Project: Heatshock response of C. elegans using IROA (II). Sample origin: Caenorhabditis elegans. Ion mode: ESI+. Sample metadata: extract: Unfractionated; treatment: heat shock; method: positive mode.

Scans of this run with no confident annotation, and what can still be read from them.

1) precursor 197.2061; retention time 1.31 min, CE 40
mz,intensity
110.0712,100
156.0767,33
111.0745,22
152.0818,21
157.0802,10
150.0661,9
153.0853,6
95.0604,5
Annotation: No confident match or formula. The spectrum may be mixed.

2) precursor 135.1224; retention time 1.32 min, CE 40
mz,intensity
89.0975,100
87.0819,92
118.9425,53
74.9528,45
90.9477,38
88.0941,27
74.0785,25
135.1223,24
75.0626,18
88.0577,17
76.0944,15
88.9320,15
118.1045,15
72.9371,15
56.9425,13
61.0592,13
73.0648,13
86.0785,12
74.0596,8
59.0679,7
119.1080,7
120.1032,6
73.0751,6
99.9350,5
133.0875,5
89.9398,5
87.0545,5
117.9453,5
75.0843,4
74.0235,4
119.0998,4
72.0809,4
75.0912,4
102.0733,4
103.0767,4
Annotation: Small ions: 74.0596 C3H8NO+. The spectrum may be mixed.

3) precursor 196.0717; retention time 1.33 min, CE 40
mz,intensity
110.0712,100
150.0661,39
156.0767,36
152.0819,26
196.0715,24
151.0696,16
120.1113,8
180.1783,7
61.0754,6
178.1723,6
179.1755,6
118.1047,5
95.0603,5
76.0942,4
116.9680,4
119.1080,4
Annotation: Mass differences fit CO2 to 152.0819, CH2O2 to 150.0661, C3H2O3 to 110.0712. Small ions: 156.0767 C6H10N3O2+, 152.0819 C7H10N3O+, 110.0712 C5H8N3+. Possible markers: 110.0712 (histidine immonium).

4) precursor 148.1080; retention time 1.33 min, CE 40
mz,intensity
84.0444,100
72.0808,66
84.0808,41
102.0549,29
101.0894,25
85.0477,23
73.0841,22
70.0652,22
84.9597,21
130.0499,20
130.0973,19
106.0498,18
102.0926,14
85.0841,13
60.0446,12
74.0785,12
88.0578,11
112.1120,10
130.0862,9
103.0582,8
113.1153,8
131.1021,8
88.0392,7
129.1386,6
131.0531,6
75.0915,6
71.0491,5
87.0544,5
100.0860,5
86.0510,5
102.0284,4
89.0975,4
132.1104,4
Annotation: Small ions: 130.0973 C5H12N3O+, 112.1120 C7H14N+, 102.0549 C4H8NO2+, 88.0392 C3H6NO2+, 84.0808 C5H10N+, 75.0915 C3H11N2+, 72.0808 C4H10N+, 71.0491 C4H7O+, 70.0652 C4H8N+, 60.0446 C2H6NO+. Possible markers: 84.0808 (lysine or pipecolate immonium), 70.0652 (proline immonium). The spectrum may be mixed.

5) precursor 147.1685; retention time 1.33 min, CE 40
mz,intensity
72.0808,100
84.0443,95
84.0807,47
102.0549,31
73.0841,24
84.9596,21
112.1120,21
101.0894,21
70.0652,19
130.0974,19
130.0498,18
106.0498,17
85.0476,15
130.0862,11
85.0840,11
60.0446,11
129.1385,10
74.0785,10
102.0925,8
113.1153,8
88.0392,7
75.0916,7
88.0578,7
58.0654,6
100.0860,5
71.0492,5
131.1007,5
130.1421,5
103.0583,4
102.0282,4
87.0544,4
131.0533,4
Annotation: Composition C7H20N3+; not identified further. What was isolated is the M+1 isotope of that ion. The spectrum may be mixed.

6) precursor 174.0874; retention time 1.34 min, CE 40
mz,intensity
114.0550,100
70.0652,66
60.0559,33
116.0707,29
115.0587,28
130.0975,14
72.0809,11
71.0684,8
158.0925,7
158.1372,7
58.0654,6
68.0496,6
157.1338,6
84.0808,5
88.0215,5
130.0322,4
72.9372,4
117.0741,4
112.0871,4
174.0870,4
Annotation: Mass differences fit CO2 to 130.0975. Small ions: 158.0925 C6H12N3O2+, 130.0975 C5H12N3O+, 116.0707 C5H10NO2+, 114.0550 C5H8NO2+, 84.0808 C5H10N+, 72.0809 C4H10N+, 70.0652 C4H8N+, 68.0496 C4H6N+, 58.0654 C3H8N+. Possible markers: 70.0652 (proline immonium).

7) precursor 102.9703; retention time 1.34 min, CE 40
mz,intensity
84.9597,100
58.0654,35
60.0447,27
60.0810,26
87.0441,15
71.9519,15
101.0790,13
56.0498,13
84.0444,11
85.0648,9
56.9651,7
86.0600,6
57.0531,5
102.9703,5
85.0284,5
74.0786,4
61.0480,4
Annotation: Mass differences fit H2O to 84.9597.

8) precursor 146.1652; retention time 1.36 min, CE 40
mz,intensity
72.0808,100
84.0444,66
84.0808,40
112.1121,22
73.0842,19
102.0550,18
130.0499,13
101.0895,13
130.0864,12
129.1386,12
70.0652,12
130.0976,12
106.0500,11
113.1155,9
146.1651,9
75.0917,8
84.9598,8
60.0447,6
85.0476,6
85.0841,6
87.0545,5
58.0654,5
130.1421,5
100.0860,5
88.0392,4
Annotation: Mass differences fit NH3 to 129.1386. Small ions: 129.1386 C7H17N2+, 75.0917 C3H11N2+, 72.0808 C4H10N+.

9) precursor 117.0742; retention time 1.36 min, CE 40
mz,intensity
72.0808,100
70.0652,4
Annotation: Tentative composition C5H10NO2+. What was isolated is the M+1 isotope of that ion. Estimated probability 0.58.

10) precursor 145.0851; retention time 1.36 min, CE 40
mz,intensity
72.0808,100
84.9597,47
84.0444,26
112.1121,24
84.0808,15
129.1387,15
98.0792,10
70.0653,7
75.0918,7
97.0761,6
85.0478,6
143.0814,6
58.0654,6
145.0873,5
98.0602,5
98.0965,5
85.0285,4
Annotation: Small ions: 97.0761 C5H9N2+, 84.0808 C5H10N+, 84.0444 C4H6NO+, 75.0918 C3H11N2+, 72.0808 C4H10N+, 70.0653 C4H8N+. Possible markers: 84.0808 (lysine or pipecolate immonium), 84.0444 (glutamate or glutamine fragment). The spectrum may be mixed.

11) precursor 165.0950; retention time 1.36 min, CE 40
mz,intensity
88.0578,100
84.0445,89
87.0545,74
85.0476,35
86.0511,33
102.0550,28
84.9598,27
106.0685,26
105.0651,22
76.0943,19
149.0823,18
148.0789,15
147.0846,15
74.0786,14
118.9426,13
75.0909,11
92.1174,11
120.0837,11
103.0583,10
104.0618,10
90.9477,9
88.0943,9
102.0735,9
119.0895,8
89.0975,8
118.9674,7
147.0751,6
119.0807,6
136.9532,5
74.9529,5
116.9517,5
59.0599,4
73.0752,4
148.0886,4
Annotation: Unknown. The spectrum may be mixed.

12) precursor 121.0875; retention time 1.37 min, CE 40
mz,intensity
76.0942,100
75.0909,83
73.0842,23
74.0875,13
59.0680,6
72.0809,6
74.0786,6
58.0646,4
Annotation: Small ions: 72.0809 C4H10N+. The spectrum may be mixed.

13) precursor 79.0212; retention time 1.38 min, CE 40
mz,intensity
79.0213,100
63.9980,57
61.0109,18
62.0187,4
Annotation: Likely Dimethyl sulfoxide, C[S+](C)[O-] (C2H6OS, [M+H]+). Estimated probability 0.78.
Annotated peaks: 79.0213 precursor | 61.0109 C2H5S+ (loss of H2O)
Chance of each structure for C2H6OS [M+H]+: Dimethyl sulfoxide, C[S+](C)[O-] 78% | none of these 22%

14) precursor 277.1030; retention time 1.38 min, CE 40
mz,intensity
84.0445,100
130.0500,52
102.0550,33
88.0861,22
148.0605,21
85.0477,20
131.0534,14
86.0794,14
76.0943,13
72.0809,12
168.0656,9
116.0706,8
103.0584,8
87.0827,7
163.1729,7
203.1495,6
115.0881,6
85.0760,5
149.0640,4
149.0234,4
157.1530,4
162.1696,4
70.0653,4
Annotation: Mass differences fit C5H7NO3 to 148.0605. Small ions: 168.0656 C8H10NO3+, 148.0605 C5H10NO4+, 130.0500 C5H8NO3+, 116.0706 C5H10NO2+, 102.0550 C4H8NO2+, 85.0760 C4H9N2+, 84.0445 C4H6NO+, 72.0809 C4H10N+. Possible markers: 84.0445 (glutamate or glutamine fragment).

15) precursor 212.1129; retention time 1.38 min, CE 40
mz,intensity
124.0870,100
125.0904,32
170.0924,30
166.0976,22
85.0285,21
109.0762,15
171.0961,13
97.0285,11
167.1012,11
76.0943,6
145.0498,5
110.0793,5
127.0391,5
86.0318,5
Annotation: Small ions: 170.0924 C7H12N3O2+, 166.0976 C8H12N3O+, 124.0870 C6H10N3+, 109.0762 C6H9N2+.

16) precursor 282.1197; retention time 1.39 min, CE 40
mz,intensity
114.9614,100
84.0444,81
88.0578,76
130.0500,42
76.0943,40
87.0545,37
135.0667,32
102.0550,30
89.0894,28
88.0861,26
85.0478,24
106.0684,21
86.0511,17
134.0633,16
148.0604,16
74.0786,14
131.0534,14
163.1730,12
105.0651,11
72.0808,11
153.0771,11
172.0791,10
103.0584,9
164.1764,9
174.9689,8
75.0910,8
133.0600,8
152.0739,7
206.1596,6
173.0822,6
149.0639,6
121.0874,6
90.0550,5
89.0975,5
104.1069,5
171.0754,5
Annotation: Mass differences fit C5H7NO3 to 153.0771. Small ions: 173.0822 C9H9N4+, 153.0771 C6H9N4O+, 148.0604 C5H10NO4+, 135.0667 C6H7N4+, 130.0500 C5H8NO3+, 104.1069 C5H14NO+, 102.0550 C4H8NO2+, 90.0550 C3H8NO2+, 84.0444 C4H6NO+, 72.0808 C4H10N+. Possible markers: 84.0444 (glutamate or glutamine fragment).
